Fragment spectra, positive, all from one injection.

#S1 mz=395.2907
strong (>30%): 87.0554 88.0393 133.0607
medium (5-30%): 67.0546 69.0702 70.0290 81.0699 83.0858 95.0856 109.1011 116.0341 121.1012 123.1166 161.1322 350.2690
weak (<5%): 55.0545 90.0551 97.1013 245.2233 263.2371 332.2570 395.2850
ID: Tentatively the lipid FA 18:2 amide of asparagine (C22H38N2O4, [M+H]+). (p = 0.69). RT = 390 s.
Annotated peaks: 350.2690 C21H36NO3+ (CH3NO lost) | 161.1322 C12H17+ | 133.0607 C4H9N2O3+ | 123.1166 C9H15+ | 121.1012 C9H13+ | 116.0341 C4H6NO3+ | 109.1011 C8H13+ | 97.1013 C7H13+ | 95.0856 C7H11+ | 90.0551 C3H8NO2+ | 88.0393 C3H6NO2+ | 87.0554 C3H7N2O+ | 83.0858 C6H11+ | 81.0699 C6H9+ | 70.0290 C3H4NO+ | 69.0702 C5H9+ | 67.0546 C5H7+

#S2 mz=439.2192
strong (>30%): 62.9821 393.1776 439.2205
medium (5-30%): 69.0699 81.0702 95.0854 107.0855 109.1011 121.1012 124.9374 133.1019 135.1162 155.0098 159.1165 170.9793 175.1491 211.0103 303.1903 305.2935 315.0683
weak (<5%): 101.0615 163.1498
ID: Losses from the precursor: C2H6O to 393.1776. Fragments with one fitting formula: 159.1165 C12H15+, 135.1162 C10H15+, 121.1012 C9H13+, 109.1011 C8H13+, 107.0855 C8H11+, 95.0854 C7H11+, 81.0702 C6H9+, 69.0699 C5H9+. RT = 402 s

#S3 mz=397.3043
strong (>30%): 57.0704 71.0858 85.1013 87.0554 88.0393 89.0597 119.0855 121.0648 133.0606 165.0910 271.1544
medium (5-30%): 57.0339 69.0702 75.0443 81.0701 83.0857 93.0699 95.0855 98.9842 133.0860 155.0104 338.1842
ID: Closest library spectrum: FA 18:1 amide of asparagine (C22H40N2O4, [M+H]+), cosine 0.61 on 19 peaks; too weak to name it. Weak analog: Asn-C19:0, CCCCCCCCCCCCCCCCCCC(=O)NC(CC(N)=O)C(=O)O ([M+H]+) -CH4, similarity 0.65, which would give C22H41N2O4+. Fragments with one fitting formula: 165.0910 C10H13O2+, 133.0860 C6H13O3+, 121.0648 C8H9O+, 119.0855 C9H11+, 95.0855 C7H11+, 93.0699 C7H9+, 89.0597 C4H9O2+, 88.0393 C3H6NO2+, 87.0554 C3H7N2O+, 85.1013 C6H13+, 83.0857 C6H11+, 81.0701 C6H9+, 75.0443 C3H7O2+, 71.0858 C5H11+, 69.0702 C5H9+, 57.0339 C3H5O+. RT = 417 s

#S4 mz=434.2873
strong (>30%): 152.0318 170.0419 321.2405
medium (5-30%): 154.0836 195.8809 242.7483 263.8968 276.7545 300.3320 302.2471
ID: Candidate ion formulas, none certain: C23H41NNaO5+ (score 0.09, explains 63%). RT = 435 s

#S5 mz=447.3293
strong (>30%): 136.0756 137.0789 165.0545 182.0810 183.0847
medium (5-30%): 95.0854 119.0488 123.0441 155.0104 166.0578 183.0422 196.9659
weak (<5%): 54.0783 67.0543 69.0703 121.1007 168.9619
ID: Fragments with one fitting formula: 136.0756 C8H10NO+, 123.0441 C7H7O2+, 95.0854 C7H11+. RT = 459 s

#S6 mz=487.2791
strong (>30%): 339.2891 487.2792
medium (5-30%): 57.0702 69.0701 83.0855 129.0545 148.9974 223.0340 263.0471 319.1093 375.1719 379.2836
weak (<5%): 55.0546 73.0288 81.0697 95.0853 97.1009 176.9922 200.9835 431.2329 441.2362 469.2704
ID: Likely formula C23H45O7P ([M+Na]+, ion C23H45NaO7P+). Likely class: Glycerophospholipids. (p = 0.96). RT = 474 s.
Annotated peaks: 487.2792 C23H45NaO7P+ (precursor) | 441.2362 C21H39NaO6P+ (C2H6O lost) | 379.2836 C23H39O4+ (H6NaO3P lost) | 339.2891 C21H39O3+ (C2H6NaO4P lost) | 223.0340 C5H13NaO6P+ | 176.9922 C3H7NaO5P+ | 148.9974 C2H7NaO4P+ | 129.0545 C6H9O3+ | 97.1009 C7H13+ | 95.0853 C7H11+ | 83.0855 C6H11+ | 81.0697 C6H9+ | 73.0288 C3H5O2+ | 69.0701 C5H9+ | 57.0702 C4H9+ | 55.0546 C4H7+
Possible structures for C23H45O7P [M+Na]+ (probability): CCCCCCCCC=CCCCCCCCC(=O)OCC(O)COP(=O)(O)OCC: 30% | CCCCCCCCC=CCCCCCCCC(=O)OCC(O)COP(=O)(OC)OC: 21% | none of these: 49%

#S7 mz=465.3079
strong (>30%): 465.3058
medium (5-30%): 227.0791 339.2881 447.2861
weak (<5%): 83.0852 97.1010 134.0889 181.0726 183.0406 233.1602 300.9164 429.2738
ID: Tentatively C16:0 N-Acyl Tryptophan, CCCCCCCCCCCCCCCC(=O)NC(Cc1c[nH]c2ccccc12)C(=O)O or a related isomer (C27H42N2O3, [M+Na]+). Likely class: Carboxylic acids and derivatives. Another ion of the same compound would help confirm this. (p = 0.63). RT = 478 s.
Annotated peaks: 465.3058 C27H42N2NaO3+ (precursor) | 339.2881 C21H39O3+ (C6H3N2Na lost) | 227.0791 C11H12N2NaO2+ | 183.0406 C10H8NaO2+ | 181.0726 C10H10N2Na+ | 97.1010 C7H13+ | 83.0852 C6H11+

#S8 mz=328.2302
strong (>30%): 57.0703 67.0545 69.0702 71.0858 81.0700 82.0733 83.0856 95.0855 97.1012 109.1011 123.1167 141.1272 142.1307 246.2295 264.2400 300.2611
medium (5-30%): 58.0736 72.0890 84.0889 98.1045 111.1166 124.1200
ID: Candidate ion formulas, none certain: C18H34NO2S+ (score 0.78, explains 65%). Top candidate: [M+H]+ of C18H33NO2S. Assuming C18H34NO2S+: main product ions: 141.1272 C9H17O+, 123.1167 C9H15+, 111.1166 C8H15+, 109.1011 C8H13+, 97.1012 C7H13+, 95.0855 C7H11+, 83.0856 C6H11+, 81.0700 C6H9+, 71.0858 C5H11+, 69.0702 C5H9+, 67.0545 C5H7+, 57.0703 C4H9+. RT = 506 s

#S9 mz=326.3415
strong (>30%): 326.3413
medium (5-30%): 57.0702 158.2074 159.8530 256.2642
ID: Ion formula C21H44NO+; adduct and structure open. (p = 0.99). RT = 535 s.
Annotated peaks: 326.3413 C21H44NO+ (precursor) | 256.2642 C16H34NO+ (C5H10 lost) | 57.0702 C4H9+
Possible structures for C21H43NO [M+H]+ (probability): N-pentan-3-ylhexadecanamide, CCCCCCCCCCCCCCCC(=O)NC(CC)CC: 11% | N-(3-methylbutan-2-yl)hexadecanamide, CCCCCCCCCCCCCCCC(=O)NC(C)C(C)C: 5% | none of these: 84%

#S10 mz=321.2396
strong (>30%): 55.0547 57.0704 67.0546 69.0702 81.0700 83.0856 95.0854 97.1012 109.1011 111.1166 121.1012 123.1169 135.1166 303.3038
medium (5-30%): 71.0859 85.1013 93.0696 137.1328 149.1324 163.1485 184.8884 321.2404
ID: Tentative composition C18H34NaO3+. (p = 0.50). RT = 549 s.
Annotated peaks: 321.2404 C18H34NaO3+ (precursor) | 163.1485 C12H19+ (C6H15NaO3 lost) | 149.1324 C11H17+ (C7H17NaO3 lost) | 137.1328 C10H17+ (C8H17NaO3 lost) | 135.1166 C10H15+ (C8H19NaO3 lost) | 123.1169 C9H15+ (C9H19NaO3 lost) | 121.1012 C9H13+ | 111.1166 C8H15+ | 109.1011 C8H13+ | 97.1012 C7H13+ | 95.0854 C7H11+ | 93.0696 C7H9+ | 85.1013 C6H13+ | 83.0856 C6H11+ | 81.0700 C6H9+ | 71.0859 C5H11+ | 69.0702 C5H9+ | 67.0546 C5H7+ | 57.0704 C4H9+ | 55.0547 C4H7+

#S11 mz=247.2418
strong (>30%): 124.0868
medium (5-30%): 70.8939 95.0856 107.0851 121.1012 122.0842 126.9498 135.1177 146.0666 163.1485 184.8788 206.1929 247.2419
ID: Tentative composition C18H31+. This spectrum alone may not be enough to confirm it. Some main peaks are unassigned, so the spectrum may be mixed. RT = 611 s

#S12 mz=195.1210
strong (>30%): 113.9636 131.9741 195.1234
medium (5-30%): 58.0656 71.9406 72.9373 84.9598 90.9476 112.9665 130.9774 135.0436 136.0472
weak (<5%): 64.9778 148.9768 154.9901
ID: Losses from the precursor: C3H9N to 136.0472. Fragments with one fitting formula: 58.0656 C3H8N+. RT = 717 s

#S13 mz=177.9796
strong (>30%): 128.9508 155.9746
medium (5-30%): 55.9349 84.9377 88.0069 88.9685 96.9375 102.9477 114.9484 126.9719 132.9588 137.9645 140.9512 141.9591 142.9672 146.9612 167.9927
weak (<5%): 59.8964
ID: Reads as inorganic or metal-containing ion. (p = 0.80). RT = 729 s

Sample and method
Source given for the study: environmental samples
Acquired on: Q Exactive
This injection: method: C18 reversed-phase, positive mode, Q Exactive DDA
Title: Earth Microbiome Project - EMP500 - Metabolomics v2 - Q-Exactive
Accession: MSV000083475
